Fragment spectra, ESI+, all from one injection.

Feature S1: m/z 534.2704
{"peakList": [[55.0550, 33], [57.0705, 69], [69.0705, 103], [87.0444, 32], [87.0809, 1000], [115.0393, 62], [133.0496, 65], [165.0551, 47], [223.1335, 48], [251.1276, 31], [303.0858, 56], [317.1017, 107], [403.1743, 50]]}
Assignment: Tentative composition C28H40NO9+. A better scan would help confirm this. Retention time: 315 s.

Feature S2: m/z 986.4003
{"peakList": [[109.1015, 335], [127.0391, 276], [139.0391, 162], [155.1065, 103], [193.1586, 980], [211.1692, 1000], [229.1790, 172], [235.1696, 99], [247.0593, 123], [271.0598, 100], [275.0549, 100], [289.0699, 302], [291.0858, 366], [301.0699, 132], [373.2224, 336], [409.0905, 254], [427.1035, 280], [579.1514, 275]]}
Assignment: Low-mass fragments fit 127.0391 C6H7O3+, 109.1015 C8H13+. Formula: undetermined. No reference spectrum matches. Retention time: 234 s.

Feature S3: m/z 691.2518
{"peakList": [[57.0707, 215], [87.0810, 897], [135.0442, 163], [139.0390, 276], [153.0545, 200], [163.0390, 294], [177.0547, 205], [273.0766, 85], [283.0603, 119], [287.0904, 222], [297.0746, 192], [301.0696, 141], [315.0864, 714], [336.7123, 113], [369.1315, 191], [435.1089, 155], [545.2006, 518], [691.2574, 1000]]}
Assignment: Low-mass fragments fit 87.0810 C5H11O+, 57.0707 C4H9+. Formula candidates: C34H44O13P+, score 0.11. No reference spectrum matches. Retention time: 258 s.

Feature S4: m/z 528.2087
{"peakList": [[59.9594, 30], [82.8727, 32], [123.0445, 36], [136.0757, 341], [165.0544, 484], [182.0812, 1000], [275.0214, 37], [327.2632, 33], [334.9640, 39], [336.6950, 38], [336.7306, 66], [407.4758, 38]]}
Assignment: Fragments: 182.0812 C9H12NO3+, 165.0544 C9H9O3+. Likely formula C24H33NO12 ([M+H]+, ion C24H34NO12+). Likely class: Carboxylic acids and derivatives. Retention time: 135 s.

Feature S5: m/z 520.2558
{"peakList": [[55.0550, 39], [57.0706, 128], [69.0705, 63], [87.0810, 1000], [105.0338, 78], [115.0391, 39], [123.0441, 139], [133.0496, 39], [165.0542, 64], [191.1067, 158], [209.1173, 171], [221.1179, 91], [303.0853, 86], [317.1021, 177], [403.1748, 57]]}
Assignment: Tentative composition C27H38NO9+. A better scan would help confirm this. Retention time: 308 s.

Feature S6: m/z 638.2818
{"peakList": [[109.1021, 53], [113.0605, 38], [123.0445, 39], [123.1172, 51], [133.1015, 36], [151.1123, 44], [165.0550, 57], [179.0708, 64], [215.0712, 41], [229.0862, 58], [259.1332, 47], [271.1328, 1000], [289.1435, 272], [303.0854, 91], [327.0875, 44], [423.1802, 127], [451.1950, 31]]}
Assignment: Fragments: 289.1435 C17H21O4+, 271.1328 C17H19O3+. Tentative composition C31H44NO13+. Retention time: 295 s.

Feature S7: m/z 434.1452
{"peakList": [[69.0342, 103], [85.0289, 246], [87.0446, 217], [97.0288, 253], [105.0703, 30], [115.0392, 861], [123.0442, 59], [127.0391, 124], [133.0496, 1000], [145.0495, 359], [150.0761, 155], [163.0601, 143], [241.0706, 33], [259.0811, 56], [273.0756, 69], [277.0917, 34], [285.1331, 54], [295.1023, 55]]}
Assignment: Assigned ions: 133.0496 C5H9O4+, 115.0392 C5H7O3+. Tentative composition C21H24NO9+. Retention time: 253 s.

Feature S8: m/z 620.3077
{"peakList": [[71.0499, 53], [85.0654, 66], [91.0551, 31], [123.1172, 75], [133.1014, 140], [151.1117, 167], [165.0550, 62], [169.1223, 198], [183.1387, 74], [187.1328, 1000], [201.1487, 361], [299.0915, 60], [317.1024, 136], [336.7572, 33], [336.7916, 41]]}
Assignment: Low-mass fragments fit 133.1014 C10H13+, 123.1172 C9H15+, 85.0654 C5H9O+, 71.0499 C4H7O+. Formula candidates: C32H46NO11+, score 0.42. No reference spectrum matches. Retention time: 299 s.

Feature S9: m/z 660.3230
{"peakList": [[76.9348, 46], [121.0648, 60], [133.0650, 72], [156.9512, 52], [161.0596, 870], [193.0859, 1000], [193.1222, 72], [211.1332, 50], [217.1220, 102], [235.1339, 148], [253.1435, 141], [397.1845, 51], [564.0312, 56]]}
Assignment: Tentative composition C31H50NO14+. A better scan would help confirm this. Retention time: 302 s.

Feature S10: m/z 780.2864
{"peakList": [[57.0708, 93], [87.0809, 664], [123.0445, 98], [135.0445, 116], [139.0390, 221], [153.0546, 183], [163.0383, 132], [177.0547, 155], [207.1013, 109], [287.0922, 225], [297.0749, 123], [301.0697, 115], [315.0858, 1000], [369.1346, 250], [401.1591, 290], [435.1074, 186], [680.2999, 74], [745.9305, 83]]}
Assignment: Main product ions: 401.1591 C22H25O7+, 315.0858 C17H15O6+, 87.0809 C5H11O+. Tentative composition C40H46NO15+. Retention time: 268 s.

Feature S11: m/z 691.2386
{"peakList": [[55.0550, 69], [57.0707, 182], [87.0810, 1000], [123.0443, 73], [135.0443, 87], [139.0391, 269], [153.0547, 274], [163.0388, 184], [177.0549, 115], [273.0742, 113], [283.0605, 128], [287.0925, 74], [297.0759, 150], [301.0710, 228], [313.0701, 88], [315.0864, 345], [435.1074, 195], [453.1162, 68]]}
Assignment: Formula candidates: C37H39O13+, score 0.57. Top candidate: [M+H]+ of C37H38O13. Assuming C37H39O13+: main product ions: 315.0864 C17H15O6+, 153.0547 C8H9O3+, 139.0391 C7H7O3+, 87.0810 C5H11O+. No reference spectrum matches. Retention time: 275 s.

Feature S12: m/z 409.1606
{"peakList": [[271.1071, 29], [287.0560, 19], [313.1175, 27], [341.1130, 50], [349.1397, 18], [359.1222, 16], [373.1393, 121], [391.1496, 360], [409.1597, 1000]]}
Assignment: Neutral losses: H2O to 391.1496, 2 H2O to 373.1393. Likely formula C19H24N2O8 ([M+H]+, ion C19H25N2O8+). A better scan would help confirm this. Retention time: 214 s.

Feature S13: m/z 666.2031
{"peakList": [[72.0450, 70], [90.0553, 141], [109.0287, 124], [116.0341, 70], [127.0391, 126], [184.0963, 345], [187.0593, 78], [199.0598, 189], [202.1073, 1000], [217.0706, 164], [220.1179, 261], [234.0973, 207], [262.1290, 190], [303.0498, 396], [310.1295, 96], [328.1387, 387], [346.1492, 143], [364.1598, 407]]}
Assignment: Formula candidates: C30H36NO16+, score 0.88. Assuming C30H36NO16+: main product ions: 364.1598 C15H26NO9+, 328.1387 C15H22NO7+, 303.0498 C15H11O7+, 220.1179 C9H18NO5+, 202.1073 C9H16NO4+, 184.0963 C9H14NO3+. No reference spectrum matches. Retention time: 288 s.

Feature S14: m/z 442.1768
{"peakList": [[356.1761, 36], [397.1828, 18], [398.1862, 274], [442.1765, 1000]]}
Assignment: Neutral losses: CO2 to 398.1862, C3H2O3 to 356.1761. The ion is C19H30NaO10+. What was isolated is the M+1 isotope of that ion. Retention time: 310 s.

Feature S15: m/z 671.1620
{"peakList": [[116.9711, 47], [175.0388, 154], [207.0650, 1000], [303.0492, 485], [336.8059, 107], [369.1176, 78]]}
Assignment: Assigned ions: 303.0492 C15H11O7+, 207.0650 C11H11O4+, 175.0388 C10H7O3+. Tentatively COc1cc(C=CC(=O)OCC2OC(Oc3c(-c4ccc(O)c(O)c4)oc4cc(O)cc(O)c4c3=O)C(O)C(O)C2O)cc(OC)c1O or a related isomer (C32H30O16, [M+H]+). Likely class: Flavonoids. Retention time: 321 s.
Ranked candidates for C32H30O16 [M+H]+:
COc1cc(C=CC(=O)OCC2OC(Oc3c(-c4ccc(O)c(O)c4)oc4cc(O)cc(O)c4c3=O)C(O)C(O)C2O)cc(OC)c1O: 0.28
COc1cc(C=CC(=O)OCC2OC(Oc3cc(O)c4c(=O)c(O)c(-c5ccc(O)c(O)c5)oc4c3)C(O)C(O)C2O)cc(OC)c1O (in silico): 0.07
COc1cc(C=CC(=O)OCC2OC(Oc3cc4oc(-c5ccc(O)c(O)c5)cc(=O)c4c(O)c3O)C(O)C(O)C2O)cc(OC)c1O (in silico): 0.04
not listed: 0.61

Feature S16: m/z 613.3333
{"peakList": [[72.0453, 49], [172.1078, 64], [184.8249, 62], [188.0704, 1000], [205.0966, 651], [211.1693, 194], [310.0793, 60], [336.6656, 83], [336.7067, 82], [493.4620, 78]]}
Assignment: Low-mass fragments fit 172.1078 C7H14N3O2+. Formula candidates: C30H49N2O11+, score 0.08. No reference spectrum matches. Retention time: 203 s.

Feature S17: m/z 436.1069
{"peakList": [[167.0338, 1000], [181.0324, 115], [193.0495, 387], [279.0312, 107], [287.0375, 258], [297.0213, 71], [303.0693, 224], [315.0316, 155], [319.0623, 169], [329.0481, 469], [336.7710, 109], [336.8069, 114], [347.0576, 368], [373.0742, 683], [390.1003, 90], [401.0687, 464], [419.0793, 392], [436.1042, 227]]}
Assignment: Neutral losses: NH3 to 419.0793, H2O + NH3 to 401.0687. Formula candidates: C20H22NO8S+, score 0.87. Assuming C20H22NO8S+: peaks explained: 373.0742 C19H17O6S+, 329.0481 C17H13O5S+, 167.0338 C8H7O4+. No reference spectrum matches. Retention time: 318 s.

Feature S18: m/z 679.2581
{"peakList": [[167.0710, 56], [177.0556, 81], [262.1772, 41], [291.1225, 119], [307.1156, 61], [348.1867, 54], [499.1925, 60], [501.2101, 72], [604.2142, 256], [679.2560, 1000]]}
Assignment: Neutral losses: C6H12O6 to 499.1925. Formula candidates: C26H48O18P+, score 0.28; C31H44NaO15+, score 0.20. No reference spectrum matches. Retention time: 277 s.

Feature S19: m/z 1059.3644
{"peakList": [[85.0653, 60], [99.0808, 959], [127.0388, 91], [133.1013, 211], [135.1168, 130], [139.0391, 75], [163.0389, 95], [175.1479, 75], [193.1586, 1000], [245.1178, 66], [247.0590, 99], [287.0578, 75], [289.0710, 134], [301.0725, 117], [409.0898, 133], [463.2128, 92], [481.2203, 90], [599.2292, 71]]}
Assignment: Low-mass fragments fit 135.1168 C10H15+, 133.1013 C10H13+, 99.0808 C6H11O+, 85.0653 C5H9O+. Formula: undetermined. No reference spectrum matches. Retention time: 245 s.

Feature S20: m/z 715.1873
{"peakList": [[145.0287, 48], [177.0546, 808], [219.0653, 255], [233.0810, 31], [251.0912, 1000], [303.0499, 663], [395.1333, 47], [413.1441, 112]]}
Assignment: Likely formula C34H34O17 ([M+H]+, ion C34H35O17+). A better scan would help confirm this. Retention time: 291 s.

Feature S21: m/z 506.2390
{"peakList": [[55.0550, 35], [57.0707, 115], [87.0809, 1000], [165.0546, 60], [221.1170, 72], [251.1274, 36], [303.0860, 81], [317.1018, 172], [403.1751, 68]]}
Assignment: Main product ions: 403.1751 C22H27O7+, 317.1018 C17H17O6+, 303.0860 C16H15O6+, 221.1170 C13H17O3+, 87.0809 C5H11O+, 57.0707 C4H9+. Tentative composition C26H36NO9+. Retention time: 278 s.

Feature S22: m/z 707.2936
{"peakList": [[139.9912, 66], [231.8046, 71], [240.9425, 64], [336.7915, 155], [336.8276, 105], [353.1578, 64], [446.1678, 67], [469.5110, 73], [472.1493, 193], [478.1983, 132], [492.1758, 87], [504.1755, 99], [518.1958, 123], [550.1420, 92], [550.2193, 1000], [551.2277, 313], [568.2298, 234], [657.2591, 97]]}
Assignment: Fragments: 568.2298 C29H34N3O9+, 551.2277 C31H35O9+, 550.2193 C29H32N3O8+, 472.1493 C26H22N3O6+. Likely formula C36H42N4O11 ([M+H]+, ion C36H43N4O11+). Retention time: 319 s.

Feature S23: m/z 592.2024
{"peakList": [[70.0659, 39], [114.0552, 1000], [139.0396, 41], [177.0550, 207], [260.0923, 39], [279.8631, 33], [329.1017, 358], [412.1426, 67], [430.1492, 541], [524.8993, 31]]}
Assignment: Neutral losses: C6H10O5 to 430.1492. Main product ions: 430.1492 C22H24NO8+, 329.1017 C18H17O6+, 177.0550 C10H9O3+, 139.0396 C7H7O3+, 114.0552 C5H8NO2+. Tentative composition C28H34NO13+. Retention time: 244 s.

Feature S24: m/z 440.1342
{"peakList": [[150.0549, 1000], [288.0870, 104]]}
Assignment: The ion is C23H22NO8+. A better scan would help confirm this. Retention time: 199 s.

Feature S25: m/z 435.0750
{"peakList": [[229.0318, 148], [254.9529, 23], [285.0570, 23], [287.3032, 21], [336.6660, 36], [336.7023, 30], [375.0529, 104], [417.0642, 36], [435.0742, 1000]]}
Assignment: Neutral losses: H2O to 417.0642, C2H4O2 to 375.0529. Peaks explained: 375.0529 C12H16NaO12+, 229.0318 C7H10NaO7+. Tentative composition C14H20NaO14+. Retention time: 115 s.

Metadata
Organism: Ephedra viridis
MS platform: Orbitrap Fusion
Study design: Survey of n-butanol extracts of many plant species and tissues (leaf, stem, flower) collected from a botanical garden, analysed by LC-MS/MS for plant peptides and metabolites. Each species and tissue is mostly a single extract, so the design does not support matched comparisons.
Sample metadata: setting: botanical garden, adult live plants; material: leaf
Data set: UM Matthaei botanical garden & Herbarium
